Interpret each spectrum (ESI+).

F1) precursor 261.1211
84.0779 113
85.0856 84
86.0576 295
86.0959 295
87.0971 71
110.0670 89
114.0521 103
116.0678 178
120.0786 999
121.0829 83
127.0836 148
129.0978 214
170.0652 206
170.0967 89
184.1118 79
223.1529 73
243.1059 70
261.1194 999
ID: Fragments with one fitting formula: 86.0959 C5H12N+. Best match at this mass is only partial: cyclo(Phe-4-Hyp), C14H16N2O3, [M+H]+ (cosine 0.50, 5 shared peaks). tR 2.4 min.

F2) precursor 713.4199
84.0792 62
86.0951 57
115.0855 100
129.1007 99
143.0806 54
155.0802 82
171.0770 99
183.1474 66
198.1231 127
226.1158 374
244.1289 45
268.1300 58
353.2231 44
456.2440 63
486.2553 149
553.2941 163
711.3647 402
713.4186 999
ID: Likely formula C32H56N8O10 ([M+H]+, ion C32H57N8O10+). This scan alone may not settle the call. (p = 0.85). tR 2.3 min.
Peak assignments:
86.0951 = C5H12N+
115.0855 = C5H11N2O+
143.0806 = C6H11N2O2+
155.0802 = C7H11N2O2+
171.0770 = C7H11N2O3+
198.1231 = C9H16N3O2+
456.2440 = C20H34N5O7+
486.2553 = C21H36N5O8+
713.4186 = precursor

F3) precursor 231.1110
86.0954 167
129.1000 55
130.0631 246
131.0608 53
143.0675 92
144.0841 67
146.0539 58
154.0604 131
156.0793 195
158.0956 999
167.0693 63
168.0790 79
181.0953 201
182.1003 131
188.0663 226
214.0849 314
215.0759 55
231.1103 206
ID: Best ion formula, uncertain: C13H15N2O2+. (p = 0.83). tR 2.2 min.
Structure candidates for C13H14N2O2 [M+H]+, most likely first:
Tetrahydroharman-3-carboxylic acid, CC1NC(C(=O)O)Cc2c1[nH]c1ccccc21: 0.19
not listed: 0.81
Peak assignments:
131.0608 = C8H7N2+
156.0793 = C11H10N+
158.0956 = C11H12N+
168.0790 = C12H10N+
181.0953 = C9H13N2O2+
214.0849 = C13H12NO2+
231.1103 = precursor

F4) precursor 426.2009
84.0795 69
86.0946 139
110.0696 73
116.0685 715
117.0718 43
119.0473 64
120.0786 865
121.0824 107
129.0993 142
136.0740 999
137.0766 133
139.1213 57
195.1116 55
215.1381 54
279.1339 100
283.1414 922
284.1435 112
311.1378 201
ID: Composition C23H28N3O5+; not identified further. This scan alone may not settle the call. tR 2.4 min.

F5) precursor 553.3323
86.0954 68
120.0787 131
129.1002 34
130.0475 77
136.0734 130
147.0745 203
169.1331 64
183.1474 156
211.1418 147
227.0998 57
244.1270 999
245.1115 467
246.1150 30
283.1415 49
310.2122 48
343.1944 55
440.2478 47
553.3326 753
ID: Tentatively CC(C)CC(N)C(=O)N1CCCC1C(=O)NC(C(=O)N1CCCC1C(=O)NC(CCC(N)=O)C(=O)O)C(C)C or a related isomer (C26H44N6O7, [M+H]+). (p = 0.58). tR 2.4 min.
Structure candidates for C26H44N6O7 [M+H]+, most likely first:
CC(C)CC(N)C(=O)N1CCCC1C(=O)NC(C(=O)N1CCCC1C(=O)NC(CCC(N)=O)C(=O)O)C(C)C: 0.58
CCC(C)C(N)C(=O)N1CCCC1C(=O)NC(C(=O)N1CCCC1C(=O)NC(CCC(N)=O)C(=O)O)C(C)C (in silico): 0.05
not listed: 0.37
Peak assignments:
86.0954 = C5H12N+
169.1331 = C9H17N2O+
211.1418 = C9H17N5O+•
245.1115 = C10H17N2O5+
310.2122 = C16H28N3O3+
440.2478 = C20H34N5O6+
553.3326 = precursor

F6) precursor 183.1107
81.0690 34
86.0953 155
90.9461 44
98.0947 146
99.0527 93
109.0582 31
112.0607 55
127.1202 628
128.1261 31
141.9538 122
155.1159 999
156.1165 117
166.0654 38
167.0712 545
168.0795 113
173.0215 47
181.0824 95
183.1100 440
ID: Precursor loses CO to 155.1159. Fragments with one fitting formula: 86.0953 C5H12N+. tR 2.3 min.

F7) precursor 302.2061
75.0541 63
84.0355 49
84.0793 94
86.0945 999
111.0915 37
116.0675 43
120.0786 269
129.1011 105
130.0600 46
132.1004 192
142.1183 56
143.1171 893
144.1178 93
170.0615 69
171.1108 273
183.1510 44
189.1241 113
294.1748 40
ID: Likely formula C14H27N3O4 ([M+H]+, ion C14H28N3O4+). (p = 0.95). tR 2.4 min.
Peak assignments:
75.0541 = C2H7N2O+
84.0793 = C5H10N+
129.1011 = C6H13N2O+
130.0600 = C4H8N3O2+
132.1004 = C6H14NO2+
143.1171 = C7H15N2O+
189.1241 = C8H17N2O3+

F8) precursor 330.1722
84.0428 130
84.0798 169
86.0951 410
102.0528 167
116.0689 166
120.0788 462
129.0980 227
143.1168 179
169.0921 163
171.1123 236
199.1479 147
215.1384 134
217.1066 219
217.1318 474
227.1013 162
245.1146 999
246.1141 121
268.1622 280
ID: Fragments with one fitting formula: 86.0951 C5H12N+, 84.0798 C5H10N+. tR 2.5 min.

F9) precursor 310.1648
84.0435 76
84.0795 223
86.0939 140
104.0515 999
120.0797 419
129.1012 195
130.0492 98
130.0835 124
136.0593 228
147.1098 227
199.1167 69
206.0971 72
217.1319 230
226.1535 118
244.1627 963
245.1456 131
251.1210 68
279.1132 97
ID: Fragments with one fitting formula: 130.0492 C5H8NO3+, 84.0795 C5H10N+. tR 2.4 min.

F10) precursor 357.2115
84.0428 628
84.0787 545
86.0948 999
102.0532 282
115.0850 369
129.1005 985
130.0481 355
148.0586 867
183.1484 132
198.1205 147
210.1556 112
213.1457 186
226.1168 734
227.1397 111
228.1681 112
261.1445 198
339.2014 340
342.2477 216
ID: Likely formula C16H28N4O5 ([M+H]+, ion C16H29N4O5+). (p = 0.87). tR 2.3 min.
Peak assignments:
115.0850 = C5H11N2O+
183.1484 = C10H19N2O+
226.1168 = C10H16N3O3+
227.1397 = C11H19N2O3+
261.1445 = C11H21N2O5+
339.2014 = C16H27N4O4+

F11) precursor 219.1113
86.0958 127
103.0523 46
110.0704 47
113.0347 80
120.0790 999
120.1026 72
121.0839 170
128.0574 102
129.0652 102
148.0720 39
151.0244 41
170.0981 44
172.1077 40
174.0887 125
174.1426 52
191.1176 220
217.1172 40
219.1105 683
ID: Composition C12H15N2O2+; not identified further. This scan alone may not settle the call. Some main peaks are unassigned, so the spectrum may be mixed. tR 2.3 min.

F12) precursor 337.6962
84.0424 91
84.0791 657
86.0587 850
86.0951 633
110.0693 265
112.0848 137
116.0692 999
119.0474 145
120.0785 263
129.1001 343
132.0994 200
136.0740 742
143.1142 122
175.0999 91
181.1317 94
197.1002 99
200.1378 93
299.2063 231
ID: Fragments with one fitting formula: 116.0692 C5H10NO2+, 86.0951 C5H12N+, 86.0587 C4H8NO+. tR 2.3 min.

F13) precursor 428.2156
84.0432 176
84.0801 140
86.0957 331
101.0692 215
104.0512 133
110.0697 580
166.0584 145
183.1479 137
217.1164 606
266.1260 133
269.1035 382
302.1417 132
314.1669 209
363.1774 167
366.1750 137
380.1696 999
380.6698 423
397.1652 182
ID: Fragments with one fitting formula: 86.0957 C5H12N+, 84.0801 C5H10N+. tR 2.3 min.

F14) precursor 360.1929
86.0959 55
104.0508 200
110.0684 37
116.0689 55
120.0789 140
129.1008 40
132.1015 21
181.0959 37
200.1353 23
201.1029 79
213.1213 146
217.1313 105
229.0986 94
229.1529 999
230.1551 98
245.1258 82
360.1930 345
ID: Likely formula C16H29N3O4S ([M+H]+, ion C16H30N3O4S+). (p = 0.92). tR 2.4 min.
Structure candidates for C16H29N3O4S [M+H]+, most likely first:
Met-Pro-Ile, CCC(C)C(NC(=O)C1CCCN1C(=O)C(N)CCSC)C(=O)O: 0.26
Met-Pro-Leu, CSCCC(N)C(=O)N1CCCC1C(=O)NC(CC(C)C)C(=O)O: 0.21
not listed: 0.53
Peak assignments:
86.0959 = C5H12N+
129.1008 = C6H13N2O+
213.1213 = C10H17N2O3+
217.1313 = C13H17N2O+
229.0986 = C10H17N2O2S+
229.1529 = C11H21N2O3+
245.1258 = C14H17N2O2+
360.1930 = precursor

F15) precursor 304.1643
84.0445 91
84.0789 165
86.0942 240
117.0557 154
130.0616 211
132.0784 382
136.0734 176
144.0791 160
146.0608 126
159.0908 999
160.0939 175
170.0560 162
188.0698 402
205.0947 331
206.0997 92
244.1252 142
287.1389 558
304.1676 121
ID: Tentatively tryptophylvaline, CC(C)C(NC(=O)C(N)Cc1c[nH]c2ccccc12)C(=O)O or a related isomer (C16H21N3O3, [M+H]+). Likely class: Carboxylic acids and derivatives. (p = 0.55). tR 2.2 min.
Structure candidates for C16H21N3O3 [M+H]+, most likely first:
tryptophylvaline, CC(C)C(NC(=O)C(N)Cc1c[nH]c2ccccc12)C(=O)O: 0.55
Val-trp, CC(C)C(N)C(=O)NC(Cc1c[nH]c2ccccc12)C(=O)O: 0.11
not listed: 0.34
Peak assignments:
84.0445 = C4H6NO+
117.0557 = C8H7N+•
130.0616 = C4H8N3O2+
146.0608 = C9H8NO+
159.0908 = C10H11N2+
170.0560 = C6H8N3O3+
188.0698 = C11H10NO2+
287.1389 = C16H19N2O3+
304.1676 = precursor

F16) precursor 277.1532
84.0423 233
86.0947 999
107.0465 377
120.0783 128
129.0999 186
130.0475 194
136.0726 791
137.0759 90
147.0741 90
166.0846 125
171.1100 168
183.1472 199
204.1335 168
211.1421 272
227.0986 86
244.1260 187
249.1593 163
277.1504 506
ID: Not annotated. tR 2.4 min.

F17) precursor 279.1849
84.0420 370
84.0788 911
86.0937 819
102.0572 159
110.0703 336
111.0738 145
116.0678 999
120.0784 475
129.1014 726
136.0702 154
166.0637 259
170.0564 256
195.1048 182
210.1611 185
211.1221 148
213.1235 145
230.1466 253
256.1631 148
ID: Best ion formula, uncertain: C19H23N2+. Some main peaks are unassigned, so the spectrum may be mixed. tR 2.2 min.

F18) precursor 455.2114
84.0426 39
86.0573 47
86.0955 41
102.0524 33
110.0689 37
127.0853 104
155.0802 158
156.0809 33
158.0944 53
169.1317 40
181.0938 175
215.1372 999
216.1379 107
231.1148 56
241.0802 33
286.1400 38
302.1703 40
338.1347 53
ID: Best ion formula, uncertain: C20H31N4O8+. (p = 0.89). tR 2.2 min.
Peak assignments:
86.0955 = C5H12N+
127.0853 = C6H11N2O+
155.0802 = C7H11N2O2+
215.1372 = C10H19N2O3+
231.1148 = C18H15+
302.1703 = C13H24N3O5+
338.1347 = C15H20N3O6+

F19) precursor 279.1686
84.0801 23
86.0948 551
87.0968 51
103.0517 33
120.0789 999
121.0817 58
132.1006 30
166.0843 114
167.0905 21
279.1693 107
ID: Tentatively Phenylalanylisoleucine, CCC(C)C(NC(=O)C(N)Cc1ccccc1)C(=O)O or a related isomer (C15H22N2O3, [M+H]+). This scan alone may not settle the call. (p = 0.52). tR 2.4 min.

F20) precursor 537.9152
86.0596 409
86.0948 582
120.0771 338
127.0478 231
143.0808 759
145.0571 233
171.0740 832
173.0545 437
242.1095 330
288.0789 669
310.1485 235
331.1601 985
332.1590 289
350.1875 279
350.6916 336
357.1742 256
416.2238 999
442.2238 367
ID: Fragments with one fitting formula: 173.0545 C6H9N2O4+, 86.0596 C4H8NO+. tR 2.1 min.

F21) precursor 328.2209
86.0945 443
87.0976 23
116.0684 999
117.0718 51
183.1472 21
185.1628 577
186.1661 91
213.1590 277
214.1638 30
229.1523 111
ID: Composition C16H30N3O4+; not identified further. This scan alone may not settle the call. Some main peaks are unassigned, so the spectrum may be mixed. tR 2.2 min.

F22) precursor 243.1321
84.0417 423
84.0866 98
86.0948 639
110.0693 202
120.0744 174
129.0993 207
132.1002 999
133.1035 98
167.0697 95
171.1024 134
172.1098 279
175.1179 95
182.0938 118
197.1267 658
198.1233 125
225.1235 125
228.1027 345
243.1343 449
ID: Composition C11H19N2O4+; not identified further. This scan alone may not settle the call. tR 2.3 min.

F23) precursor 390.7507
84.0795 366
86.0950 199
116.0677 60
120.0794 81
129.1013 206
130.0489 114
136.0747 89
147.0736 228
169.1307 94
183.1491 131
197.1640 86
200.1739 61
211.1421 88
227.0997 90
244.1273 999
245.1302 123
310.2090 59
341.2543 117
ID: Fragments with one fitting formula: 86.0950 C5H12N+, 84.0795 C5H10N+. tR 2.4 min.

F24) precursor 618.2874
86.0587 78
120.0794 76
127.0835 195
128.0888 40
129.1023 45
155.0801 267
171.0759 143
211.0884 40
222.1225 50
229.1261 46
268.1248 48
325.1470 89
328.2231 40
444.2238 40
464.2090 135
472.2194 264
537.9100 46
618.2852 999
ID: Likely formula C28H39N7O9 ([M+H]+, ion C28H40N7O9+). This scan alone may not settle the call. (p = 0.90). tR 2.1 min.
Structure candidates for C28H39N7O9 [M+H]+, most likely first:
NCC(=O)N1CCCC1C(=O)N1CC(O)CC1C(=O)NCC(=O)NC(Cc1ccccc1)C(=O)NC(CCC(N)=O)C(=O)O (in silico): 0.12
not listed: 0.88
Peak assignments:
120.0794 = C8H10N+
129.1023 = C6H13N2O+
155.0801 = C7H11N2O2+
171.0759 = C7H11N2O3+
222.1225 = C11H16N3O2+
268.1248 = C7H18N5O6+
472.2194 = C23H30N5O6+
618.2852 = precursor

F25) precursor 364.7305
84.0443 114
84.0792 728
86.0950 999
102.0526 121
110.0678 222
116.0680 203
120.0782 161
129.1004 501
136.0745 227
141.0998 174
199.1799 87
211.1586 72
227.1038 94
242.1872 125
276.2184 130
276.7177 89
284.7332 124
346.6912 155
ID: Fragments with one fitting formula: 86.0950 C5H12N+, 84.0443 C4H6NO+. tR 2.3 min.

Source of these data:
Organism listed for the study: Homo sapiens
Mass spectrometer: maXis
Study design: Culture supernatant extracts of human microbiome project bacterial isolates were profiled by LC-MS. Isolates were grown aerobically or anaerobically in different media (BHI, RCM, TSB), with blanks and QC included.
This injection: setting: anaerobic; medium: brain heart infusion broth; strain: Bacteroides sp. 4 1 36; extract: SPE, 100% methanol elution; material: culture supernatant; method: C18 reverse phase, positive ESI, maXis Impact HD
Study: HMP cultures full set
Tags: bacteria, cultures, gut
MassIVE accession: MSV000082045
